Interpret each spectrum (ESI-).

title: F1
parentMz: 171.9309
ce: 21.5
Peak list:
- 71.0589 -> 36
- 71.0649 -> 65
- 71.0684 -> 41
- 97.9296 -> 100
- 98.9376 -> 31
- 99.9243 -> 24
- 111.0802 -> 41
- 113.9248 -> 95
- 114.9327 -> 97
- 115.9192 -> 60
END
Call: Likely inorganic or metal-containing ion. Confidence 0.80. Observed at 0.6 min.

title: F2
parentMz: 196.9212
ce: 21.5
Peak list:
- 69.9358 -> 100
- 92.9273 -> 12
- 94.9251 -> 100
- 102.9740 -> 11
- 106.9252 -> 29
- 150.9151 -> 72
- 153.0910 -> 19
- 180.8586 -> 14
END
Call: Likely inorganic or metal-containing ion. Confidence 0.80. Observed at 0.7 min.

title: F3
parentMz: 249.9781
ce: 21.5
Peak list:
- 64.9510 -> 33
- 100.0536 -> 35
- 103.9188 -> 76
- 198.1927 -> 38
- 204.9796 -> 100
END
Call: Likely inorganic or metal-containing ion. Confidence 0.65. Observed at 0.7 min.

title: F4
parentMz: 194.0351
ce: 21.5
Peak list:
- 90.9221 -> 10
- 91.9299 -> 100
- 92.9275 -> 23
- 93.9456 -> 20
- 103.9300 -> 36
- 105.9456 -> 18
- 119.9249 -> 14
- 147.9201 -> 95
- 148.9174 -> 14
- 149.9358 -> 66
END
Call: Likely inorganic or metal-containing ion. Confidence 0.80. The spectrum may be mixed. Observed at 0.7 min.

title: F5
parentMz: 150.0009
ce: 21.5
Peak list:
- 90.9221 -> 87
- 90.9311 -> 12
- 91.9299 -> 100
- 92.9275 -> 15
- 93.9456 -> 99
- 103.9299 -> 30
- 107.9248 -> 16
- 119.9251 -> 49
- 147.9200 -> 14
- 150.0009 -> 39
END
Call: Likely inorganic or metal-containing ion. Confidence 0.80. The spectrum may be mixed. Observed at 0.7 min.

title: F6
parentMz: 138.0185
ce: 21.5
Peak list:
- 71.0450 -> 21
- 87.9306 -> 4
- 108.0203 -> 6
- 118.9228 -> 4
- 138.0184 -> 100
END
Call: Likely inorganic or metal-containing ion. This scan alone may not settle the call. Confidence 0.78. Observed at 0.7 min.

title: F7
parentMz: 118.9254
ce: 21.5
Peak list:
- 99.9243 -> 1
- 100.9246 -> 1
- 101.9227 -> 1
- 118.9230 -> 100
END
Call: Likely inorganic or metal-containing ion. Confidence 0.80. Observed at 0.7 min.

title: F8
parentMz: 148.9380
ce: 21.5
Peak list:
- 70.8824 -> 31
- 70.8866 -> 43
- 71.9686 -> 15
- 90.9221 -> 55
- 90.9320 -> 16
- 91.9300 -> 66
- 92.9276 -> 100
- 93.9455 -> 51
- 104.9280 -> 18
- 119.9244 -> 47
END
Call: Likely inorganic or metal-containing ion. Confidence 0.80. The spectrum may be mixed. Observed at 0.7 min.

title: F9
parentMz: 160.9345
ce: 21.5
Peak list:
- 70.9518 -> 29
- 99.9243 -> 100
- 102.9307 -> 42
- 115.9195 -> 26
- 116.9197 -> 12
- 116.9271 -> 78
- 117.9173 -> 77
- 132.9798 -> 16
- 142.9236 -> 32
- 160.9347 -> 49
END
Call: Likely inorganic or metal-containing ion. Confidence 0.80. The spectrum may be mixed. Observed at 0.7 min.

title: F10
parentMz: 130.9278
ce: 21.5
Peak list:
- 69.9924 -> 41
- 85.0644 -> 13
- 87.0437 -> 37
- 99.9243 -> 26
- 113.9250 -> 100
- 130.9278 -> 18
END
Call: Likely inorganic or metal-containing ion. Confidence 0.80. The spectrum may be mixed. Observed at 0.7 min.

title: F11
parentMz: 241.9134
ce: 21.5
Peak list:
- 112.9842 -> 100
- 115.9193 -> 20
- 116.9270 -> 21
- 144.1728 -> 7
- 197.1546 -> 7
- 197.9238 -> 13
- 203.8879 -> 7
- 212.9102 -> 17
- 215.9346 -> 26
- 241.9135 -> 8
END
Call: Likely inorganic or metal-containing ion. Confidence 0.80. Observed at 0.7 min.

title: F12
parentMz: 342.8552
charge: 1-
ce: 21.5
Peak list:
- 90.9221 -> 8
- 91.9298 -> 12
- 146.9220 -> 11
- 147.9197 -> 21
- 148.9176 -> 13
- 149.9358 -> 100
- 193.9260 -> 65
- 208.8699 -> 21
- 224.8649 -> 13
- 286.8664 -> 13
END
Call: Likely inorganic or metal-containing ion. Confidence 0.80. Observed at 0.7 min.

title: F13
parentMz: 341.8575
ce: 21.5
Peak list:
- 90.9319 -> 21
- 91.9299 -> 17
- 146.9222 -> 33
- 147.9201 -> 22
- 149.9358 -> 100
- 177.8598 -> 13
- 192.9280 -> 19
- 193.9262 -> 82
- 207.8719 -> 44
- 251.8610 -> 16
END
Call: Likely inorganic or metal-containing ion. Confidence 0.80. Observed at 0.7 min.

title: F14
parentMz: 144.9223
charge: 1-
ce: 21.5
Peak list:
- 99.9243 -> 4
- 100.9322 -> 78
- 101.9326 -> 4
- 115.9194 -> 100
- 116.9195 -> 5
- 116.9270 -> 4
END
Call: Likely inorganic or metal-containing ion. Confidence 0.80. Observed at 0.7 min.

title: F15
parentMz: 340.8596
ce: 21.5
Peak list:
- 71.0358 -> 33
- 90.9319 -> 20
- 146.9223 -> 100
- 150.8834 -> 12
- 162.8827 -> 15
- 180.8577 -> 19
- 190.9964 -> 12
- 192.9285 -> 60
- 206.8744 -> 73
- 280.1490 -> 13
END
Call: Likely inorganic or metal-containing ion. Confidence 0.80. Observed at 0.7 min.

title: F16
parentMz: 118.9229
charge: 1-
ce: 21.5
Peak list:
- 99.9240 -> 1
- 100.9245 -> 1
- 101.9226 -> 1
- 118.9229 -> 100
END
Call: Likely inorganic or metal-containing ion. Confidence 0.80. Observed at 0.7 min.

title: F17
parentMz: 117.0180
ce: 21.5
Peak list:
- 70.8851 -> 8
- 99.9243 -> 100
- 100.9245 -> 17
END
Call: Likely inorganic or metal-containing ion. Confidence 0.80. The spectrum may be mixed. Observed at 0.7 min.

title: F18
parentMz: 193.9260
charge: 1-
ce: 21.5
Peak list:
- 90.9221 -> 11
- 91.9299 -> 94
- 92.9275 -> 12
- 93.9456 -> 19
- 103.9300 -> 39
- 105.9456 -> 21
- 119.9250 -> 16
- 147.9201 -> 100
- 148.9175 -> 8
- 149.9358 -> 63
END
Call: Likely inorganic or metal-containing ion. Confidence 0.80. Observed at 0.7 min.

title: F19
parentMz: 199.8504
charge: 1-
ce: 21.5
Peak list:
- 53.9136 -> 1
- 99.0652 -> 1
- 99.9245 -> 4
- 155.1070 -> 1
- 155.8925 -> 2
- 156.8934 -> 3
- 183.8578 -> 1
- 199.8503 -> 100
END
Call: Likely inorganic or metal-containing ion. Confidence 0.80. Observed at 0.8 min.

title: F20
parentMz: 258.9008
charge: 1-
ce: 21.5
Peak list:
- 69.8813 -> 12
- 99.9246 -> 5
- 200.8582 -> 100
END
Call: Likely inorganic or metal-containing ion. This scan alone may not settle the call. Confidence 0.78. Observed at 0.8 min.

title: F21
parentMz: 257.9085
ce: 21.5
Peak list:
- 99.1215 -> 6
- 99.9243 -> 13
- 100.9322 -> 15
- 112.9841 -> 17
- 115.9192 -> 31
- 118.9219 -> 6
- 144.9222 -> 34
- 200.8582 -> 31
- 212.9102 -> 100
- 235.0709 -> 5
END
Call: Likely inorganic or metal-containing ion. Confidence 0.80. Observed at 0.8 min.

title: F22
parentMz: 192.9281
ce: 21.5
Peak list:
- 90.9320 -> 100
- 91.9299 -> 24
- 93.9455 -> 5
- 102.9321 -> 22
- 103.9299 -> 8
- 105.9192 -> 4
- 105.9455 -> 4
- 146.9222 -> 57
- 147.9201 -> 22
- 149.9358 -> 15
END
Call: Likely inorganic or metal-containing ion. Confidence 0.80. Observed at 0.8 min.

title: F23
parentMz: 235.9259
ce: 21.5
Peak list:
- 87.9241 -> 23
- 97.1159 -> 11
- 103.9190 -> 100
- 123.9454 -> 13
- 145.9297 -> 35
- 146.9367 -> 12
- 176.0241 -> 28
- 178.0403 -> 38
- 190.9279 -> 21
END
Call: Likely inorganic or metal-containing ion. Confidence 0.80. Observed at 0.8 min.

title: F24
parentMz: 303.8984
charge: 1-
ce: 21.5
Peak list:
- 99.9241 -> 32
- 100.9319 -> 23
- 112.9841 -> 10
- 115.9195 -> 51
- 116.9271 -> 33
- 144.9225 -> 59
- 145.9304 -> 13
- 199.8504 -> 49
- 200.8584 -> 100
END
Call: Likely inorganic or metal-containing ion. Confidence 0.80. Observed at 0.8 min.

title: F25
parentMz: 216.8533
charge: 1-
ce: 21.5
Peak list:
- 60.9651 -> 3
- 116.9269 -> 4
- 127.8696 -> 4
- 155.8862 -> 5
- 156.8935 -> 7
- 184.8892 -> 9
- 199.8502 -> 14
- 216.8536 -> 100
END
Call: Likely inorganic or metal-containing ion. Confidence 0.80. Observed at 0.8 min.

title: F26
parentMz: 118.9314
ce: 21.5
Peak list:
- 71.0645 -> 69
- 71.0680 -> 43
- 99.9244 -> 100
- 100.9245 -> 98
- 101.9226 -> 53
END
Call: Likely inorganic or metal-containing ion. Confidence 0.80. The spectrum may be mixed. Observed at 0.8 min.

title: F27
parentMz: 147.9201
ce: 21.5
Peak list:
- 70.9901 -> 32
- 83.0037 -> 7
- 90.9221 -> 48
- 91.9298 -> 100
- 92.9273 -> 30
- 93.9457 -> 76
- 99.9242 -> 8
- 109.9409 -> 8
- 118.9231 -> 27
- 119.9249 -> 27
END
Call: Likely inorganic or metal-containing ion. Confidence 0.80. Observed at 0.8 min.

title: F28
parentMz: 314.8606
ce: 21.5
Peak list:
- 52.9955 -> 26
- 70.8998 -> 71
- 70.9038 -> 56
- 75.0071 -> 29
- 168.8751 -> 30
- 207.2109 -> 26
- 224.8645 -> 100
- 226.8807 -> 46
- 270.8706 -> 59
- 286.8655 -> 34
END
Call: Likely inorganic or metal-containing ion. Confidence 0.65. Observed at 0.8 min.

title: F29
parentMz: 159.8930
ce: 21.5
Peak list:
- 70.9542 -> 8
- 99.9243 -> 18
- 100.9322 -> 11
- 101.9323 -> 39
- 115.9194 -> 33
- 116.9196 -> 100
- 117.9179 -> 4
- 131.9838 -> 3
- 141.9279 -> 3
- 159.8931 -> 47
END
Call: Likely inorganic or metal-containing ion. Confidence 0.80. The spectrum may be mixed. Observed at 0.8 min.

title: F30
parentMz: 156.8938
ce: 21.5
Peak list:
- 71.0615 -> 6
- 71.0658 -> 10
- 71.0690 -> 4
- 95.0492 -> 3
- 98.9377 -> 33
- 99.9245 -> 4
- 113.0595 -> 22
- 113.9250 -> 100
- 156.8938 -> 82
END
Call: Likely inorganic or metal-containing ion. Confidence 0.80. The spectrum may be mixed. Observed at 0.8 min.

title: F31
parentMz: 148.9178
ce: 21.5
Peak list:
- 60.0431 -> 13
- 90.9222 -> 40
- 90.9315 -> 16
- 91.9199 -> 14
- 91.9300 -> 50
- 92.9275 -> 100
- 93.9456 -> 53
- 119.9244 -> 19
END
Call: Likely inorganic or metal-containing ion. Confidence 0.80. Observed at 0.8 min.

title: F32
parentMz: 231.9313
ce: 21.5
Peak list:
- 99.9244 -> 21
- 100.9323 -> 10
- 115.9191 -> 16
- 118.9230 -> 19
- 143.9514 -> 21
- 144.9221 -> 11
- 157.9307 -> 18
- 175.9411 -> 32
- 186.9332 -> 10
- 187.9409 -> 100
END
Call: Likely inorganic or metal-containing ion. Confidence 0.80. Observed at 0.8 min.

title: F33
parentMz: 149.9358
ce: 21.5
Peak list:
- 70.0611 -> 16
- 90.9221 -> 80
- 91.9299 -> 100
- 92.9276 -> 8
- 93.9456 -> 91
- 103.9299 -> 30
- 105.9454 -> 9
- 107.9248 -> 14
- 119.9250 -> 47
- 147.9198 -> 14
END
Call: Likely inorganic or metal-containing ion. Confidence 0.80. Observed at 0.8 min.

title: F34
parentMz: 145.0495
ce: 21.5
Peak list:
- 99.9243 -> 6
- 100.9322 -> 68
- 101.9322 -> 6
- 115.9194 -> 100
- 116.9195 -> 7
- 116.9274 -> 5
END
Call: Likely inorganic or metal-containing ion. Confidence 0.80. The spectrum may be mixed. Observed at 0.8 min.

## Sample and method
Organism: Solanum lycopersicum
Mass spectrometer: Thermo Q Exactive Plus Orbitrap
Preparation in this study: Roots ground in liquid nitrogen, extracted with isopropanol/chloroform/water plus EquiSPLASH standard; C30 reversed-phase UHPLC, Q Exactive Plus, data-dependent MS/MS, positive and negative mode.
Strain: Moneymaker
Material: roots
Treatment: control (no waterlogging)
Extract: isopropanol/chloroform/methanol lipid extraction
Method: C30 reversed phase, negative mode
Title: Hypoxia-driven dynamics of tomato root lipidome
